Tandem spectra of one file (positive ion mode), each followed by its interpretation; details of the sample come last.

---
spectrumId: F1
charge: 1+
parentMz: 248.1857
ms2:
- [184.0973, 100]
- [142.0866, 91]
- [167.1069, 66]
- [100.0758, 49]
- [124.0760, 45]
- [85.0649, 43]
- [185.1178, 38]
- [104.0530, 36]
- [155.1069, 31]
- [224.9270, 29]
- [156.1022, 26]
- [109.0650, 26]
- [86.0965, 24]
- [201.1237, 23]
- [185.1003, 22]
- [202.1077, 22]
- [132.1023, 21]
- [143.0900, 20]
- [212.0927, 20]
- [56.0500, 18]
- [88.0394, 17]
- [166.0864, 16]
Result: Ion formula probably C12H26NO4+. Retention 0.7 min.

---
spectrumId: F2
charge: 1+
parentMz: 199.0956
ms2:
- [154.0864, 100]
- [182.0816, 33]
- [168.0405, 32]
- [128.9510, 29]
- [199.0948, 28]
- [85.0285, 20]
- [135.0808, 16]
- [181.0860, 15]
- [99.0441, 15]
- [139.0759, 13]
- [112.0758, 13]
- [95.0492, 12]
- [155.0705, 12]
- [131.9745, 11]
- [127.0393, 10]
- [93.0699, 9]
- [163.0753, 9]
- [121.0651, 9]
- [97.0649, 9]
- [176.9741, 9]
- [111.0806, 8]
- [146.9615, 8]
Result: Composition C10H15O4+; not identified further. Much of the strong signal is not assigned to this ion. Retention 0.7 min.

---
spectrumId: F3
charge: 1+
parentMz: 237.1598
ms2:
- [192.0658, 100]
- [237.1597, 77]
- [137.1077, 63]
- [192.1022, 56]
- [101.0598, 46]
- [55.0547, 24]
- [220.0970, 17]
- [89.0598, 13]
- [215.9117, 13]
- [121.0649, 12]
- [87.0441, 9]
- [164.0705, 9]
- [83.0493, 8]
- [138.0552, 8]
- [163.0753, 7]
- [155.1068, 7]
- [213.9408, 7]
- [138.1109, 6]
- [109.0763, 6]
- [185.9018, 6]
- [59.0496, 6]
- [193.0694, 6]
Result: Ion formula probably C13H21N2O2+. Retention 0.7 min.
Assigned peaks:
237.1597 = C13H21N2O2+ precursor
192.1022 = C11H14NO2+ loss of C2H7N
164.0705 = C9H10NO2+ loss of C4H11N
163.0753 = C10H11O2+ loss of C3H10N2
155.1068 = C9H15O2+ loss of C4H6N2
138.0552 = C7H8NO2+ loss of C6H13N
137.1077 = C8H13N2+
121.0649 = C8H9O+
109.0763 = C6H9N2+
101.0598 = C5H9O2+
87.0441 = C4H7O2+
83.0493 = C5H7O+
59.0496 = C3H7O+
55.0547 = C4H7+

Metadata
Organism: Homo sapiens
Instrument: Q Exactive
Study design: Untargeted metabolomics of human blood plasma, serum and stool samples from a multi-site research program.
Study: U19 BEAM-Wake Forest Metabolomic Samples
